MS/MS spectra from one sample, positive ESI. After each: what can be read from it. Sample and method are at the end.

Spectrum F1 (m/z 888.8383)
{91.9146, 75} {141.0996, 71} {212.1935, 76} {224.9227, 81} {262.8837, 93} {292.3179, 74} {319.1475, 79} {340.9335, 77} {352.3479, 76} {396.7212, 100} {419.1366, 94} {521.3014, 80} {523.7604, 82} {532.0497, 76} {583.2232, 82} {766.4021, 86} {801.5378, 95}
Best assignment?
Best ion formula, uncertain: C57H110NO5+. This scan alone may not settle the call. RT 29.3 min.

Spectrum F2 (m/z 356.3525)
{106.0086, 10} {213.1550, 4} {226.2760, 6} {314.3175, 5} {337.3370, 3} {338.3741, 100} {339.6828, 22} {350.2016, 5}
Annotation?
Composition C22H46NO2+; not identified further. Some main peaks are unassigned, so the spectrum may be mixed. RT 29.3 min.

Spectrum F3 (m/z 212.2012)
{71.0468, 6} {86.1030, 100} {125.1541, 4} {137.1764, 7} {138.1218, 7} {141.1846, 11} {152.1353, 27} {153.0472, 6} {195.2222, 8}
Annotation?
Best ion formula, uncertain: C13H26NO+. Some main peaks are unassigned, so the spectrum may be mixed. RT 29.6 min.

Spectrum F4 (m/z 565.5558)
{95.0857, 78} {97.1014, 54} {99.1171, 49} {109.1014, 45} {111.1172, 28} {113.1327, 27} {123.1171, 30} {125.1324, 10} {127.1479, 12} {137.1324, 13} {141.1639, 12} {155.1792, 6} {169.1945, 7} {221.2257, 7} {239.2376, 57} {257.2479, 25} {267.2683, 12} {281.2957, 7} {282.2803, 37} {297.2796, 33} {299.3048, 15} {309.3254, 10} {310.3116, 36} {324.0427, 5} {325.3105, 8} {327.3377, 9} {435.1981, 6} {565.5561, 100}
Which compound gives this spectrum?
Formula candidates: C37H73O3+ (79% of fragment height). Top candidate: [M+H]+ of C37H72O3. If C37H73O3+: assigned ions: 325.3105 C21H41O2+, 297.2796 C19H37O2+, 267.2683 C18H35O+, 257.2479 C16H33O2+, 239.2376 C16H31O+, 169.1945 C12H25+, 155.1792 C11H23+, 141.1639 C10H21+, 137.1324 C10H17+, 127.1479 C9H19+, 125.1324 C9H17+, 123.1171 C9H15+, 113.1327 C8H17+, 111.1172 C8H15+, 109.1014 C8H13+, 99.1171 C7H15+, 97.1014 C7H13+, 95.0857 C7H11+. RT 29.4 min.

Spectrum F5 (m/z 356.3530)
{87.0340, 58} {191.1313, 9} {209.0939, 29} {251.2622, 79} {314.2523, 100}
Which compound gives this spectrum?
Composition C22H46NO2+; not identified further. Some main peaks are unassigned, so the spectrum may be mixed. RT 29.2 min.

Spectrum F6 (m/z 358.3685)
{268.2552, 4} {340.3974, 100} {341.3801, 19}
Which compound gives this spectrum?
Composition C22H48NO2+; not identified further. RT 29.2 min.

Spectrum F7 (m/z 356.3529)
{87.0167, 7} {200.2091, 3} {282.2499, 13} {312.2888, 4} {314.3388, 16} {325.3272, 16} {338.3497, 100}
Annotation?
Composition C22H46NO2+; not identified further. Some main peaks are unassigned, so the spectrum may be mixed. RT 29.0 min.

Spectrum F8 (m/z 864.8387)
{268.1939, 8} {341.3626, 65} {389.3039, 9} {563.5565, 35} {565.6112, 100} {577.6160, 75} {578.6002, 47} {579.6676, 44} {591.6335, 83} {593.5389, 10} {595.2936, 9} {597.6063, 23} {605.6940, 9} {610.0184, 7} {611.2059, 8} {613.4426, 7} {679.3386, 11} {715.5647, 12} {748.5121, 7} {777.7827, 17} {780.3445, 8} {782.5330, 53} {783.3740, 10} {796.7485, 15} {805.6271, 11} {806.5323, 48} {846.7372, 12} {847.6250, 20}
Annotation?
Best ion formula, uncertain: C55H110NO5+. This scan alone may not settle the call. RT 29.5 min.

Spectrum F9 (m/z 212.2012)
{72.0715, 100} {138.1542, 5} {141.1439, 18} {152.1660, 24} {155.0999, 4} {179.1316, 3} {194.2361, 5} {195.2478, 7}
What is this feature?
Best ion formula, uncertain: C13H26NO+. Some main peaks are unassigned, so the spectrum may be mixed. RT 29.4 min.

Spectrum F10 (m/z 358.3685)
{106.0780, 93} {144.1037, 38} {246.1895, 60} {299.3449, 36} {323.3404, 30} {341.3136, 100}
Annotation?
Best ion formula, uncertain: C22H48NO2+. RT 29.0 min.

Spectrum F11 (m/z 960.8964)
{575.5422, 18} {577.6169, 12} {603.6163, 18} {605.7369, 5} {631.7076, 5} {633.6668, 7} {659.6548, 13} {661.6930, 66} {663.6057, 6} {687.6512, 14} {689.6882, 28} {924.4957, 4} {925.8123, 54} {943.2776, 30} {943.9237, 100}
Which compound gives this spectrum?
Best ion formula, uncertain: C61H118NO6+. Some main peaks are unassigned, so the spectrum may be mixed. RT 29.6 min.

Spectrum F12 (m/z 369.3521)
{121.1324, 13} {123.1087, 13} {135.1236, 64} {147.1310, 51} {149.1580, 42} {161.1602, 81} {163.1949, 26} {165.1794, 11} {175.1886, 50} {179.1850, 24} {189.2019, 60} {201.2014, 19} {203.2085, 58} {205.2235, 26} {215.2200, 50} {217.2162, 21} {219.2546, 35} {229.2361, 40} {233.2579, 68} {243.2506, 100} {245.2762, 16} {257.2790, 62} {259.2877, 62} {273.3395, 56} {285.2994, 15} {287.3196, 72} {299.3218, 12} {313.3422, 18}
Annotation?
Composition C27H45+; not identified further. This scan alone may not settle the call. Some main peaks are unassigned, so the spectrum may be mixed. RT 29.1 min.

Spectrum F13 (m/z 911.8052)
{95.0877, 1} {97.1034, 1} {109.1037, 1} {123.1196, 1} {239.2377, 1}(C16H31O+) {265.2531, 1}(C18H33O+) {267.2690, 1}(C18H35O+) {551.5046, 1}(C35H67O4+) {573.4874, 1} {577.5209, 2}(C37H69O4+) {579.5359, 3}(C37H71O4+) {599.5027, 2}(C37H68NaO4+) {601.5186, 3} {605.5518, 11}(C39H73O4+) {606.5548, 2} {607.5674, 5}(C39H75O4+) {608.5693, 1} {627.5338, 12}(C39H72NaO4+) {628.5372, 2} {629.5491, 4}(C39H74NaO4+) {630.5539, 1} {633.5829, 5}(C41H77O4+) {634.5864, 1} {655.5650, 5}(C41H76NaO4+) {656.5688, 1} {911.8060, 100}(C57H108NaO6+ precursor)
Which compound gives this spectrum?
C57H108NaO6+; most likely C57H108O6 as [M+Na]+. No structure assigned. Class: Glycerolipids. Estimated probability 0.86. RT 29.1 min.

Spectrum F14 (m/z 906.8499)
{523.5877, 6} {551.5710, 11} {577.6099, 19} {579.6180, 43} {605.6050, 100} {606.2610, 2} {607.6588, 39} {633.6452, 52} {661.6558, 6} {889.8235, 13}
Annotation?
Composition C57H112NO6+; not identified further. This scan alone may not settle the call. RT 29.1 min.

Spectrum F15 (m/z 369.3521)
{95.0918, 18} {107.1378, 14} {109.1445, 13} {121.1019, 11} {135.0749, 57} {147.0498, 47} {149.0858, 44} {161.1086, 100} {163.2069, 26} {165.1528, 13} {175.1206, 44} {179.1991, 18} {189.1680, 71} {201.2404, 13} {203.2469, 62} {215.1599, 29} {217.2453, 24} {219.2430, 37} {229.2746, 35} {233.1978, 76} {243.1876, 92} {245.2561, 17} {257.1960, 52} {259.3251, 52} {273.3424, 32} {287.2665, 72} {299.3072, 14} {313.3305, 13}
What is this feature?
Composition C27H45+; not identified further. This scan alone may not settle the call. Some main peaks are unassigned, so the spectrum may be mixed. RT 29.2 min.

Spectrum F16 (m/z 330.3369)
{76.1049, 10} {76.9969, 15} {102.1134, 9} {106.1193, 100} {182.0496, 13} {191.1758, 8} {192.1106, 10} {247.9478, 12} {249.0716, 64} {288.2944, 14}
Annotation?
Best ion formula, uncertain: C20H44NO2+. Some main peaks are unassigned, so the spectrum may be mixed. RT 29.3 min.

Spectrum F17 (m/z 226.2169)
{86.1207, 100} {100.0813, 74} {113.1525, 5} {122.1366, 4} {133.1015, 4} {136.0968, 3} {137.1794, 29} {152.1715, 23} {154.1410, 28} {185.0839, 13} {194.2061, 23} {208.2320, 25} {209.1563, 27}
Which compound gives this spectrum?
Best ion formula, uncertain: C14H28NO+. This scan alone may not settle the call. Some main peaks are unassigned, so the spectrum may be mixed. RT 29.6 min.

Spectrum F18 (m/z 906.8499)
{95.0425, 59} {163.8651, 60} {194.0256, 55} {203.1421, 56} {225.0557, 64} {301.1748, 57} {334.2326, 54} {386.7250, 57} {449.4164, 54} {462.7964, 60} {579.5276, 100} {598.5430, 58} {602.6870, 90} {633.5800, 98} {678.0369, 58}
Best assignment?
Composition C57H112NO6+; not identified further. RT 29.1 min.

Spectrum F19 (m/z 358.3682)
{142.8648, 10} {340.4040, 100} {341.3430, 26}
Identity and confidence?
Composition C22H48NO2+; not identified further. RT 29.5 min.

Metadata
Source: Homo sapiens
MS platform: LTQ Orbitrap Velos
Material: cells
Strain: HEK293T
Time: 48 h
Title: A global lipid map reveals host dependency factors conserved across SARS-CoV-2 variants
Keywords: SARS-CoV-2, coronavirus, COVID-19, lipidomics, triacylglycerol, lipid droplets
